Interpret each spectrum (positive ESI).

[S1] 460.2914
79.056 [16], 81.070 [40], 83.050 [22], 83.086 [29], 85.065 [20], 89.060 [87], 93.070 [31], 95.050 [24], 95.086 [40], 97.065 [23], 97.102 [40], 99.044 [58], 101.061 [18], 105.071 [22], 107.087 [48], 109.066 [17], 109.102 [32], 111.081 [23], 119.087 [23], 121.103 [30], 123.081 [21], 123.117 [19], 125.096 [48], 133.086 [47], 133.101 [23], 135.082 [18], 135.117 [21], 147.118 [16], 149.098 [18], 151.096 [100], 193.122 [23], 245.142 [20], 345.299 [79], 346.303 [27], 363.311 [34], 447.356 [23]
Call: By mass alone: 135.117 C10H15+, 133.101 C10H13+, 133.086 C6H13O3+, 125.096 C8H13O+, 123.117 C9H15+, 123.081 C8H11O+, 111.081 C7H11O+, 109.102 C8H13+, 99.044 C5H7O2+, 97.102 C7H13+, 97.065 C6H9O+, 95.086 C7H11+, 95.050 C6H7O+, 93.070 C7H9+, 89.060 C4H9O2+, 85.065 C5H9O+, 83.086 C6H11+, 83.050 C5H7O+, 81.070 C6H9+. Possible markers: 133.086 (polyethylene glycol unit), 89.060 (polyethylene glycol unit). Formula candidates: C23H42NO8+ (score 0.11, explains 78%). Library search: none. tR 4.6 min.

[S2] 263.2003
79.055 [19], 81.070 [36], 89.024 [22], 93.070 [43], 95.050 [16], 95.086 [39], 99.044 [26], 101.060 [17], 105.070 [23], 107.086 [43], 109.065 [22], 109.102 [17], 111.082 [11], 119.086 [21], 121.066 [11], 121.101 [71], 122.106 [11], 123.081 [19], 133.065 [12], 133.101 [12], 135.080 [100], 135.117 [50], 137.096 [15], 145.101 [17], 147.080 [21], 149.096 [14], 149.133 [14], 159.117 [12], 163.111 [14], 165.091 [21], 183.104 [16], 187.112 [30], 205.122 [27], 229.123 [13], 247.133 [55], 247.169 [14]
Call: By mass alone: 159.117 C12H15+, 149.133 C11H17+, 149.096 C10H13O+, 145.101 C11H13+, 137.096 C9H13O+, 135.117 C10H15+, 135.080 C9H11O+, 133.101 C10H13+, 123.081 C8H11O+, 121.101 C9H13+, 119.086 C9H11+, 109.102 C8H13+, 109.065 C7H9O+, 107.086 C8H11+, 105.070 C8H9+, 101.060 C5H9O2+, 99.044 C5H7O2+, 95.086 C7H11+, 95.050 C6H7O+, 93.070 C7H9+, 81.070 C6H9+, 79.055 C6H7+. Formula: undetermined. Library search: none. tR 4.5 min.

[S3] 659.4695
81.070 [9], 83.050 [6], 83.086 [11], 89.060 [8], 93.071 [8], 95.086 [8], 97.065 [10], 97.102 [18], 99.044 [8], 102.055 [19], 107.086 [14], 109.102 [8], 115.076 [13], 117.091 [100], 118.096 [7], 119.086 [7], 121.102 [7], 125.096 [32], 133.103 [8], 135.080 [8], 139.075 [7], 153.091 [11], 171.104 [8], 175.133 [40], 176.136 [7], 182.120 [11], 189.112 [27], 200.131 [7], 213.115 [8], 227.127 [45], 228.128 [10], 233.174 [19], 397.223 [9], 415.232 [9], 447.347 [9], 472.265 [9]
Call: By mass alone: 135.080 C9H11O+, 125.096 C8H13O+, 121.102 C9H13+, 119.086 C9H11+, 117.091 C6H13O2+, 115.076 C6H11O2+, 109.102 C8H13+, 107.086 C8H11+, 102.055 C4H8NO2+, 99.044 C5H7O2+, 97.102 C7H13+, 97.065 C6H9O+, 95.086 C7H11+, 89.060 C4H9O2+, 83.086 C6H11+, 81.070 C6H9+. Formula: undetermined. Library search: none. tR 4.5 min.

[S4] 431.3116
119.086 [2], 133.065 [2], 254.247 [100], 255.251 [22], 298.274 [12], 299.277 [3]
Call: Formula candidates: C22H43N2O6+ (score 0.60, explains 71%). If right, neutral C22H42N2O6, [M+H]+. Assuming C22H43N2O6+: main product ions: 298.274 C18H36NO2+, 254.247 C16H32NO+. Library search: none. tR 4.7 min.

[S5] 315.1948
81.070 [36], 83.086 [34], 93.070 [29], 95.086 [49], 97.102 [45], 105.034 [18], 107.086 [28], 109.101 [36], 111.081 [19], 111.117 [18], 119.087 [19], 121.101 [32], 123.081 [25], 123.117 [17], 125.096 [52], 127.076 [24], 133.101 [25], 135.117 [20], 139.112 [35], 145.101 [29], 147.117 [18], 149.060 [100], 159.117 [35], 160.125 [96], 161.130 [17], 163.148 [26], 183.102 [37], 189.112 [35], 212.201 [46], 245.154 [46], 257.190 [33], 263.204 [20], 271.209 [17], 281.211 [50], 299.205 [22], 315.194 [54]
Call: Formula candidates: C20H27O3+ (score 0.72, explains 85%). Assuming C20H27O3+: fragment formulas: 257.190 C18H25O+, 245.154 C16H21O2+, 183.102 C10H15O3+, 163.148 C12H19+, 159.117 C12H15+, 149.060 C9H9O2+, 147.117 C11H15+, 145.101 C11H13+, 139.112 C9H15O+, 135.117 C10H15+, 133.101 C10H13+, 127.076 C7H11O2+, 125.096 C8H13O+, 123.117 C9H15+, 123.081 C8H11O+, 121.101 C9H13+, 111.117 C8H15+, 111.081 C7H11O+, 109.101 C8H13+, 107.086 C8H11+, 105.034 C7H5O+, 97.102 C7H13+, 95.086 C7H11+, 93.070 C7H9+, 83.086 C6H11+, 81.070 C6H9+. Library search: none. tR 4.5 min.

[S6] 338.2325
81.070 [59] [C6H9+], 83.050 [31] [C5H7O+], 83.086 [11] [C6H11+], 85.065 [12] [C5H9O+], 93.070 [16] [C7H9+], 95.086 [30] [C7H11+], 105.070 [17] [C8H9+], 107.087 [23], 109.065 [42] [C7H9O+], 109.101 [17] [C8H13+], 119.086 [10] [C9H11+], 121.101 [14] [C9H13+], 127.075 [65] [C7H11O2+], 130.025 [100], 133.103 [13], 147.117 [21] [C11H15+ (loss of C8H17NO4)], 151.112 [11] [C10H15O+ (loss of C9H17NO3)], 161.132 [84] [C12H17+ (loss of C7H15NO4)], 162.135 [11], 167.107 [13] [C10H15O2+ (loss of C9H17NO2)], 172.071 [35], 173.135 [11], 193.125 [11], 207.138 [24] [C13H19O2+ (loss of C6H13NO2)], 214.118 [20], 229.195 [34] [C17H25+ (loss of C2H7NO4)], 247.205 [24] [C17H27O+ (loss of C2H5NO3)], 256.092 [21], 257.190 [23] [C18H25O+ (loss of CH7NO3)], 275.200 [94] [C18H27O2+ (loss of CH5NO2)], 276.204 [19], 293.210 [15], 298.141 [12], 303.195 [36] [C19H27O3+ (loss of H2O + NH3)], 321.205 [49] [C19H29O4+ (loss of NH3)], 322.214 [13] [C19H30O4+•]
Call: Tentative composition C19H32NO4+. tR 4.8 min.

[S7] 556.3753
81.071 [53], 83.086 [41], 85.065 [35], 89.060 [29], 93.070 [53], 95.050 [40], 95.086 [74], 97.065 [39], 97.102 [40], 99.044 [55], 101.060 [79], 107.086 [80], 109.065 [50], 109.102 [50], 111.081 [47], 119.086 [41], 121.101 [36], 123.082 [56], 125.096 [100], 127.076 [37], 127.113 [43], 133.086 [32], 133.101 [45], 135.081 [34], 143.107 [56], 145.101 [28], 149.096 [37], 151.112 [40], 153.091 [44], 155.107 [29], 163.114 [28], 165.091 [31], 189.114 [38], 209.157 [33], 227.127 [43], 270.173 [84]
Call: By mass alone: 155.107 C9H15O2+, 151.112 C10H15O+, 145.101 C11H13+, 143.107 C8H15O2+, 135.081 C9H11O+, 133.101 C10H13+, 133.086 C6H13O3+, 127.076 C7H11O2+, 125.096 C8H13O+, 121.101 C9H13+, 119.086 C9H11+, 111.081 C7H11O+, 109.102 C8H13+, 109.065 C7H9O+, 107.086 C8H11+, 101.060 C5H9O2+, 99.044 C5H7O2+, 97.102 C7H13+, 97.065 C6H9O+, 95.086 C7H11+, 95.050 C6H7O+, 93.070 C7H9+, 89.060 C4H9O2+, 85.065 C5H9O+, 83.086 C6H11+, 81.071 C6H9+. Possible markers: 133.086 (polyethylene glycol unit), 89.060 (polyethylene glycol unit). Formula: undetermined. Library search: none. tR 4.7 min.

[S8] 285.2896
81.070 [5] [C6H9+], 86.097 [3], 93.070 [3], 95.086 [5] [C7H11+ (loss of C10H26N2O)], 99.081 [2], 107.086 [2], 109.101 [4], 119.086 [3], 133.101 [3], 153.091 [3], 183.174 [2], 240.232 [100] [C15H30NO+ (loss of C2H7N)], 241.235 [20], 267.195 [2], 285.289 [63] [C17H37N2O+ (precursor)]
Call: Likely N-[3-(Dimethylamino)propyl]dodecanamide, CCCCCCCCCCCC(=O)NCCCN(C)C or a close isomer (C17H36N2O, [M+H]+). Class: Fatty Acyls. tR 4.6 min.
Possible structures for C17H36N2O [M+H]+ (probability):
- N-[3-(Dimethylamino)propyl]dodecanamide, CCCCCCCCCCCC(=O)NCCCN(C)C 0.87
- none of these 0.13

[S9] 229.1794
76.077 [3], 81.070 [31] [C6H9+ (loss of C7H16O3)], 82.074 [2], 83.086 [8] [C6H11+ (loss of C7H14O3)], 85.066 [3], 85.102 [25] [C6H13+ (loss of C7H12O3)], 89.060 [10], 93.071 [3], 95.086 [46] [C7H11+ (loss of C6H14O3)], 96.090 [5], 97.103 [5], 99.082 [2], 103.076 [7] [C5H11O2+ (loss of C8H14O)], 107.087 [3], 109.102 [14] [C8H13+ (loss of C5H12O3)], 110.106 [2], 111.082 [2], 113.061 [2], 117.092 [2], 119.087 [3], 121.103 [3], 123.118 [2] [C9H15+ (loss of C4H10O3)], 133.102 [2], 137.134 [7], 151.150 [6], 155.143 [24] [C10H19O+ (loss of C3H6O2)], 156.148 [3], 173.120 [2], 173.154 [14] [C10H21O2+ (loss of C3H4O)], 174.159 [2], 175.151 [3], 199.101 [3], 201.167 [3], 211.208 [3], 213.188 [6], 229.179 [100] [C13H25O3+ (precursor)]
Call: Probably MG 10:0, C13H26O4, as [M+H-H2O]+. tR 4.8 min.

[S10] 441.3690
81.070 [4], 83.086 [3], 93.070 [3], 95.086 [4], 97.102 [2], 99.044 [3], 107.087 [3], 109.101 [3], 121.101 [3], 125.096 [3], 133.103 [2], 135.117 [2], 320.294 [100] [C21H38NO+ (loss of C4H11NO3)], 321.297 [28], 322.306 [4], 338.305 [6] [C21H40NO2+ (loss of C4H9NO2)], 340.320 [16] [C21H42NO2+ (loss of C4H7NO2)], 360.151 [9], 378.162 [10], 423.359 [3]
Call: [M+H]+ of C25H48N2O4; a weak lead is CCCCCCC(O)CC=CCCCCCCCC(=O)NCCC[N+](C)(C)CC(=O)[O-] or something close to it. tR 4.6 min.
Possible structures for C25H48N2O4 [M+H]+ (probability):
- CCCCCCC(O)CC=CCCCCCCCC(=O)NCCC[N+](C)(C)CC(=O)[O-] 0.59
- none of these 0.41

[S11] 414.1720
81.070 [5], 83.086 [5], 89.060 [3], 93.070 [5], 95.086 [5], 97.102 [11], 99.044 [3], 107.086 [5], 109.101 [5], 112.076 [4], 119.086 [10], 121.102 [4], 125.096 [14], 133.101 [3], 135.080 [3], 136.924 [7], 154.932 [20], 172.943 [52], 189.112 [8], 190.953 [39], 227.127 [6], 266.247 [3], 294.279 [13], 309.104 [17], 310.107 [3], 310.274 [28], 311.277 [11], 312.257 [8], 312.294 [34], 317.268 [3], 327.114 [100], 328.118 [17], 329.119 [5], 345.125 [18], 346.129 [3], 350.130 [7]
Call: By mass alone: 125.096 C8H13O+, 119.086 C9H11+, 107.086 C8H11+, 97.102 C7H13+, 83.086 C6H11+. Formula: undetermined. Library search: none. tR 4.7 min.

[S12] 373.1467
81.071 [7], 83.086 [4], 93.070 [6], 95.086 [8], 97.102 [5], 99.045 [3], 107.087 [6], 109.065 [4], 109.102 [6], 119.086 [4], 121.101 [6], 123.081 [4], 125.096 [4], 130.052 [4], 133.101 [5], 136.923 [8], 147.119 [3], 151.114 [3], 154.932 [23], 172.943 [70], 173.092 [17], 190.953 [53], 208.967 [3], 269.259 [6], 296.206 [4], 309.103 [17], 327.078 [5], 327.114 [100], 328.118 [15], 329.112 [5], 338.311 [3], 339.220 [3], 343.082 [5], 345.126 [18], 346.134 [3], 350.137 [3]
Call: By mass alone: 173.092 C7H13N2O3+, 133.101 C10H13+, 121.101 C9H13+, 109.102 C8H13+, 95.086 C7H11+, 93.070 C7H9+, 81.071 C6H9+. Formula: undetermined. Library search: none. tR 4.7 min.

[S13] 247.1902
75.045 [3], 81.070 [58] [C6H9+ (loss of C7H18O4)], 82.074 [4], 83.086 [6] [C6H11+ (loss of C7H16O4)], 85.065 [3], 85.102 [57] [C6H13+ (loss of C7H14O4)], 86.105 [4], 89.024 [3], 89.060 [6] [C4H9O2+ (loss of C9H18O2)], 91.055 [2], 93.070 [3], 95.086 [73] [C7H11+ (loss of C6H16O4)], 96.089 [6], 103.076 [5] [C5H11O2+ (loss of C8H16O2)], 109.101 [3], 117.070 [6] [C9H9+ (loss of C4H18O4)], 119.085 [3], 121.101 [2], 124.087 [59], 125.090 [4], 137.132 [17] [C10H17+ (loss of C3H10O4)], 138.136 [3], 148.086 [3], 155.143 [95] [C10H19O+ (loss of C3H8O3)], 156.147 [12], 173.153 [16] [C10H21O2+ (loss of C3H6O2)], 174.157 [2], 229.121 [2], 229.180 [100] [C13H25O3+ (loss of H2O)], 230.183 [18], 231.138 [4]
Call: Tentatively the lipid MG 10:0 (C13H26O4, [M+H]+). tR 4.8 min.

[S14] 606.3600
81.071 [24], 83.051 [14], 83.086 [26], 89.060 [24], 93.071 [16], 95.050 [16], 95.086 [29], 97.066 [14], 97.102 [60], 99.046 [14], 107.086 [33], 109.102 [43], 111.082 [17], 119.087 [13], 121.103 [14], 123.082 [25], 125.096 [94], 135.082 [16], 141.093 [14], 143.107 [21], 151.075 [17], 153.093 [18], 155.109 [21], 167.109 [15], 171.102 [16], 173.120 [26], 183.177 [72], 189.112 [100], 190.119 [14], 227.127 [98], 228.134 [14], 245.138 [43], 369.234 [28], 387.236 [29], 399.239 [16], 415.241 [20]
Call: By mass alone: 171.102 C9H15O3+, 143.107 C8H15O2+, 125.096 C8H13O+, 109.102 C8H13+, 107.086 C8H11+, 97.102 C7H13+, 95.086 C7H11+, 95.050 C6H7O+, 89.060 C4H9O2+, 83.086 C6H11+. Possible markers: 89.060 (polyethylene glycol unit). Formula: undetermined. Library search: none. tR 4.6 min.

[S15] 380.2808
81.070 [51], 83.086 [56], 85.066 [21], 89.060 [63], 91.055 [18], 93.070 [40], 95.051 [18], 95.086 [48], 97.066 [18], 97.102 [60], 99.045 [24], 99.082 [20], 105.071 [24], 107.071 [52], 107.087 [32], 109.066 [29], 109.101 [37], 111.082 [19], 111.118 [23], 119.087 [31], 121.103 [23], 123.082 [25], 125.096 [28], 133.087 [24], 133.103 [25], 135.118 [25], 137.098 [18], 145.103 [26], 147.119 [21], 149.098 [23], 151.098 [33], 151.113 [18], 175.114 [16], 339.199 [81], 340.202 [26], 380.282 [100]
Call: By mass alone: 151.098 C7H11N4+, 125.096 C8H13O+, 109.101 C8H13+, 109.066 C7H9O+, 107.071 C4H11O3+, 97.102 C7H13+, 95.086 C7H11+, 93.070 C7H9+, 89.060 C4H9O2+, 83.086 C6H11+, 81.070 C6H9+. Possible markers: 89.060 (polyethylene glycol unit). Formula: undetermined. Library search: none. tR 4.7 min.

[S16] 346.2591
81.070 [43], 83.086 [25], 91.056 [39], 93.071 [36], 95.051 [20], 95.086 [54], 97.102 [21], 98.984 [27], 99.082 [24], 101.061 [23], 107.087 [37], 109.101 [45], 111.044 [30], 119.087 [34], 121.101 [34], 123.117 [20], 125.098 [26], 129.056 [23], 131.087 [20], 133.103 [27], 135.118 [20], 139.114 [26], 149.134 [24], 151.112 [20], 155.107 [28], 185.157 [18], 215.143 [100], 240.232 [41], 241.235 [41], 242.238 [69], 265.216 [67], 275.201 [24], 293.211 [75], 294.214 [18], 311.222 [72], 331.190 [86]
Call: Tentative composition C18H36NO5+. tR 4.6 min.

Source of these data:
Organism listed for the study: Bike
Instrument: Q Exactive
Study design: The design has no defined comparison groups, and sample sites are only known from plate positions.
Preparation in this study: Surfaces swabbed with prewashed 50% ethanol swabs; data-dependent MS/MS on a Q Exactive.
Extract: 50% ethanol swab
Setting: bike and helmet surfaces
Material: swab of bike, helmet or lock surface
Study: Wide MS Course Human Habitat Group 1
MassIVE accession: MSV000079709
